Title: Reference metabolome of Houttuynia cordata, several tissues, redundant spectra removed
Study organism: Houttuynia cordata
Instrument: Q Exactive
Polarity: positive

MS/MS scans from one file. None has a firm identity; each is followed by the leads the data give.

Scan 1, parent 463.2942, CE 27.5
67.0549 : 3; 79.0548 : 3; 81.0704 : 4 [C6H9+]; 91.0545 : 4
93.0701 : 3; 115.0543 : 2; 117.0697 : 3; 118.0652 : 44 [C8H8N+]
142.0652 : 4 [C10H8N+]; 143.0727 : 4; 144.0806 : 22 [C10H10N+]; 146.0598 : 100 [C9H8NO+]
170.0598 : 7 [C11H8NO+]; 188.0703 : 85 [C11H10NO2+]; 276.2317 : 85 [C18H30NO+]; 334.2371 : 3
463.2952 : 43 [C29H39N2O3+ (precursor)]
Call: C29H39N2O3+; most likely C29H38N2O3 as [M+H]+. No structure assigned.

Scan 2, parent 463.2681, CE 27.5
55.0550 : 29 [C4H7+]; 67.0549 : 59 [C5H7+]; 69.0705 : 16 [C5H9+]; 79.0548 : 65 [C6H7+]
81.0340 : 22 [C5H5O+]; 81.0704 : 45 [C6H9+]; 83.0497 : 22 [C5H7O+]; 91.0547 : 33 [C7H7+]
93.0703 : 70 [C7H9+]; 95.0497 : 15 [C6H7O+]; 95.0859 : 14 [C7H11+]; 97.0651 : 17 [C6H9O+]
105.0703 : 17 [C8H9+]; 107.0858 : 44 [C8H11+]; 117.0699 : 15 [C9H9+]; 119.0857 : 14 [C9H11+]
121.1013 : 15 [C9H13+]; 135.1167 : 67 [C10H15+]; 145.1011 : 24 [C11H13+]; 163.1115 : 37 [C11H15O+]
181.1221 : 20 [C11H17O2+]; 463.2675 : 100 [C26H39O7+ (precursor)]
Call: Best ion formula, uncertain: C26H39O7+. This spectrum alone may not be enough to confirm it.

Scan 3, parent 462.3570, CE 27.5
57.0707 : 2; 69.0706 : 2; 71.0861 : 2; 81.0705 : 2
95.0859 : 2; 106.0652 : 2; 148.0753 : 2; 206.0813 : 2
246.1849 : 2; 248.2007 : 3 [C16H26NO+]; 260.2006 : 4 [C17H26NO+]; 272.2011 : 2
286.2158 : 2; 292.1900 : 3 [C17H26NO3+]; 306.2058 : 3 [C18H28NO3+]; 360.3252 : 8 [C24H42NO+]
372.3259 : 4 [C25H42NO+]; 374.3410 : 3 [C25H44NO+]; 400.3182 : 22; 418.3310 : 60 [C26H44NO3+]
419.3352 : 2; 462.3572 : 100 [C28H48NO4+ (precursor)]
Call: Best ion formula, uncertain: C28H48NO4+.

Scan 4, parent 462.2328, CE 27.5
71.0498 : 2; 73.0291 : 2; 85.0290 : 3; 97.0651 : 5 [C6H9O+]
105.0701 : 4; 107.0495 : 2; 133.1011 : 100 [C10H13+]; 137.0597 : 3
165.0550 : 2; 207.1016 : 4; 215.1065 : 2; 233.1170 : 9 [C14H17O3+]
251.1279 : 3; 265.1429 : 2; 301.0702 : 4; 303.0493 : 4
304.0527 : 4; 317.0649 : 3
Call: [M+NH4]+ of C21H32O10; a weak lead is CC(C)c1ccc(COC2OC(COC3OCC(O)C(O)C3O)C(O)C(O)C2O)cc1 or something close to it.
Ranked candidates for C21H32O10 [M+NH4]+: CC(C)c1ccc(COC2OC(COC3OCC(O)C(O)C3O)C(O)C(O)C2O)cc1: 0.18; something else: 0.82

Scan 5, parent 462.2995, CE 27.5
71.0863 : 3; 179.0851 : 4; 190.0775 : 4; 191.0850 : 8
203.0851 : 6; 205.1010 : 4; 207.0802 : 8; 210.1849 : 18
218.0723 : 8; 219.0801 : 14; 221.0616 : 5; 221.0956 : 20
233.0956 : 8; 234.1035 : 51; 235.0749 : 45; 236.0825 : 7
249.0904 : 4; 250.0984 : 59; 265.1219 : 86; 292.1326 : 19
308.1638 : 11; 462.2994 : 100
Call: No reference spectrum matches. Formula candidates: C30H40NO3+ (97% of fragment height). Top candidate: [M+H]+ of C30H39NO3. Under C30H40NO3+: main product ions: 308.1638 C20H22NO2+, 292.1326 C19H18NO2+, 265.1219 C18H17O2+, 249.0904 C17H13O2+, 235.0749 C16H11O2+, 233.0956 C17H13O+, 221.0956 C16H13O+, 219.0801 C16H11O+, 210.1849 C13H24NO+, 207.0802 C15H11O+, 205.1010 C16H13+, 203.0851 C16H11+, 191.0850 C15H11+, 179.0851 C14H11+.

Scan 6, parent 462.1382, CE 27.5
69.0342 : 8 [C4H5O+]; 78.0344 : 12 [C5H4N+]; 81.0340 : 17 [C5H5O+]; 85.0289 : 9 [C4H5O2+]
89.0391 : 6 [C7H5+]; 97.0289 : 6 [C5H5O2+]; 106.0290 : 58 [C6H4NO+]; 109.0286 : 11 [C6H5O2+]
117.0336 : 17 [C8H5O+]; 124.0393 : 100 [C6H6NO2+]; 125.0598 : 4 [C7H9O2+]; 127.0390 : 10 [C6H7O3+]
145.0282 : 44 [C9H5O2+]; 149.0597 : 8 [C9H9O2+]; 151.0752 : 30 [C9H11O2+]; 153.0543 : 15 [C8H9O3+]
177.0544 : 67 [C10H9O3+]; 195.0650 : 11 [C10H11O4+]; 250.0707 : 26 [C12H12NO5+]; 268.0812 : 69 [C12H14NO6+]
444.1276 : 9 [C22H22NO9+]; 462.1389 : 14 [C22H24NO10+ (precursor)]
Call: C22H24NO10+; most likely C22H23NO10 as [M+H]+. No structure assigned.

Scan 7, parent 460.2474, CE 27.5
57.0707 : 5 [C4H9+]; 67.0549 : 3; 71.0862 : 8 [C5H11+]; 81.0704 : 5 [C6H9+]
85.1017 : 4 [C6H13+]; 95.0859 : 6 [C7H11+]; 234.0908 : 2; 248.0703 : 3
249.0546 : 2; 262.0861 : 11 [C17H12NO2+]; 263.0939 : 4; 274.0864 : 3
277.0735 : 2; 290.0807 : 26 [C18H12NO3+]; 291.0885 : 32 [C18H13NO3+•]; 306.1120 : 100 [C19H16NO3+]
307.1156 : 3; 328.0969 : 4; 460.2477 : 80 [C29H34NO4+ (precursor)]
Call: Best ion formula, uncertain: C29H34NO4+.

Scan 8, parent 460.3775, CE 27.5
55.0550 : 3; 57.0707 : 2; 59.0499 : 2; 106.0655 : 2
120.0810 : 2; 122.0602 : 2; 135.0677 : 4; 148.0758 : 3
206.1901 : 2; 218.1901 : 2; 232.2050 : 2; 234.1854 : 2
248.2007 : 17 [C16H26NO+]; 260.2007 : 3 [C17H26NO+]; 263.0706 : 2; 360.3255 : 78 [C24H42NO+]
361.3287 : 2; 460.3779 : 100 [C29H50NO3+ (precursor)]
Call: Best ion formula, uncertain: C29H50NO3+.

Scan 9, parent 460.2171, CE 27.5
85.0290 : 13 [C4H5O2+]; 93.0702 : 9 [C7H9+]; 105.0701 : 15 [C8H9+]; 121.0648 : 23 [C8H9O+]
135.0802 : 17 [C9H11O+]; 147.0436 : 32 [C9H7O2+]; 151.1114 : 10 [C10H15O+]; 159.1166 : 23 [C12H15+]
189.0694 : 55 [C15H9+]; 193.0856 : 8 [C11H13O3+]; 199.1111 : 10 [C14H15O+]; 205.1220 : 11 [C13H17O2+]
217.0645 : 100 [C16H9O+]; 217.1218 : 11 [C14H17O2+]; 227.1061 : 16 [C15H15O2+]; 233.1169 : 34 [C14H17O3+]
245.1167 : 60 [C15H17O3+]; 249.0906 : 26 [C17H13O2+]; 251.1275 : 51 [C14H19O4+]; 263.1273 : 87 [C15H19O4+]
280.1326 : 58 [C18H18NO2+]; 281.1389 : 13
Call: Best ion formula, uncertain: C21H34NO10+.

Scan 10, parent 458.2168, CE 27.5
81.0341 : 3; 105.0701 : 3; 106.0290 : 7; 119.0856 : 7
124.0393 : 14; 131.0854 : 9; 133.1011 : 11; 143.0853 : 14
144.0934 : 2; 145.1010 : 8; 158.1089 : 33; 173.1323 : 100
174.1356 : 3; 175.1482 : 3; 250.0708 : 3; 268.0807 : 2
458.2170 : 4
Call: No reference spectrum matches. Formula candidates: C25H32NO7+ (94% of fragment height). Under C25H32NO7+: peaks explained: 173.1323 C13H17+, 145.1010 C11H13+, 143.0853 C11H11+, 133.1011 C10H13+, 131.0854 C10H11+, 124.0393 C6H6NO2+, 119.0856 C9H11+, 106.0290 C6H4NO+.

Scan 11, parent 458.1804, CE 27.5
161.0834 : 37 [C10H11NO+•]; 180.0654 : 11 [C9H10NO3+]; 190.0865 : 9 [C11H12NO2+]; 192.1023 : 17 [C11H14NO2+]
220.0875 : 10; 221.0959 : 10 [C16H13O+]; 223.1120 : 9 [C16H15O+]; 237.0912 : 9 [C16H13O2+]
251.1069 : 14 [C17H15O2+]; 252.1148 : 11 [C17H16O2+•]; 265.1216 : 11 [C18H17O2+]; 266.1295 : 10 [C18H18O2+•]
267.1371 : 18; 283.1558 : 9; 284.1642 : 35 [C18H22NO2+]; 310.1433 : 34 [C19H20NO3+]
326.0733 : 11; 333.1121 : 9 [C21H17O4+]; 379.1535 : 44 [C23H23O5+]; 396.1797 : 37 [C23H26NO5+]
440.1696 : 78 [C24H26NO7+]; 458.1798 : 100 [C24H28NO8+ (precursor)]
Call: Best ion formula, uncertain: C24H28NO8+.

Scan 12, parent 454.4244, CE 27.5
55.0549 : 1; 57.0706 : 8 [C4H9+]; 60.0450 : 1; 67.0548 : 2 [C5H7+]
69.0704 : 1 [C5H9+]; 70.0658 : 7 [C4H8N+]; 71.0861 : 7 [C5H11+]; 72.0813 : 1
81.0704 : 4 [C6H9+]; 84.0815 : 2 [C5H10N+]; 85.1016 : 4 [C6H13+]; 86.0969 : 1 [C5H12N+]
95.0859 : 4 [C7H11+]; 132.1018 : 6 [C6H14NO2+]; 146.1173 : 4 [C7H16NO2+]; 199.1690 : 2 [C12H23O2+]
212.2373 : 1; 238.2527 : 2 [C16H32N+]; 300.2551 : 1; 300.2890 : 28 [C18H38NO2+]
392.3871 : 3; 454.4248 : 100 [C28H56NO3+ (precursor)]
Call: C28H56NO3+; most likely C28H55NO3 as [M+H]+. No structure assigned.
Ranked candidates for C28H55NO3 [M+H]+: N-hexacosanoyl-glycine, CCCCCCCCCCCCCCCCCCCCCCCCCC(=O)NCC(=O)O: 0.06; 10-(octadecylamino)-10-oxodecanoic acid, CCCCCCCCCCCCCCCCCCNC(=O)CCCCCCCCC(=O)O: 0.06; something else: 0.88

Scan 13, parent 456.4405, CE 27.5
55.0551 : 1; 57.0707 : 13 [C4H9+]; 58.0659 : 1; 67.0550 : 2
69.0706 : 2 [C5H9+]; 70.0658 : 12; 71.0862 : 8 [C5H11+]; 73.0291 : 1
81.0705 : 2 [C6H9+]; 83.0861 : 2; 85.1017 : 3 [C6H13+]; 87.0445 : 1
88.0762 : 19; 95.0860 : 3 [C7H11+]; 102.0917 : 12; 200.2007 : 48 [C12H26NO+]
201.2036 : 1; 218.2113 : 4 [C12H28NO2+]; 283.2628 : 50 [C18H35O2+]; 284.2664 : 2
456.4406 : 100 [C28H58NO3+ (precursor)]
Call: Best ion formula, uncertain: C28H58NO3+.

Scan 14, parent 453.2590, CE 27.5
57.0706 : 7 [C4H9+]; 67.0549 : 6 [C5H7+]; 71.0862 : 10 [C5H11+]; 81.0704 : 8 [C6H9+]
95.0859 : 8 [C7H11+]; 149.0708 : 6 [C8H9N2O+]; 150.0547 : 8 [C8H8NO2+]; 153.0180 : 26 [C7H5O4+]
203.0335 : 7 [C11H7O4+]; 246.0757 : 10 [C13H12NO4+]; 264.0863 : 18 [C13H14NO5+]; 281.0447 : 6
281.1129 : 9 [C13H17N2O5+]; 298.0467 : 26; 299.0539 : 16; 299.1228 : 6
304.1903 : 7 [C18H26NO3+]; 313.0335 : 6; 327.0494 : 8; 418.2214 : 12 [C23H32NO6+]
435.2480 : 8 [C23H35N2O6+]; 453.2579 : 100 [C23H37N2O7+ (precursor)]
Call: Best ion formula, uncertain: C23H37N2O7+.

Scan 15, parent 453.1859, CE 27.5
69.0342 : 7 [C4H5O+]; 85.0288 : 9 [C4H5O2+]; 97.0287 : 4; 124.0755 : 3
127.0388 : 3; 137.0231 : 4; 138.0913 : 4 [C8H12NO+]; 140.0704 : 4
154.0498 : 6 [C7H8NO3+]; 154.0858 : 3; 163.0392 : 4; 227.0813 : 3
228.1021 : 11 [C14H14NO2+]; 242.1040 : 4; 243.1123 : 5 [C14H15N2O2+]; 245.1279 : 7 [C14H17N2O2+]
246.1119 : 5 [C14H16NO3+]; 255.1127 : 4 [C15H15N2O2+]; 273.1227 : 12 [C15H17N2O3+]; 274.1060 : 6
291.1334 : 100 [C15H19N2O4+]; 453.1858 : 6 [C21H29N2O9+ (precursor)]
Call: Best ion formula, uncertain: C21H29N2O9+.
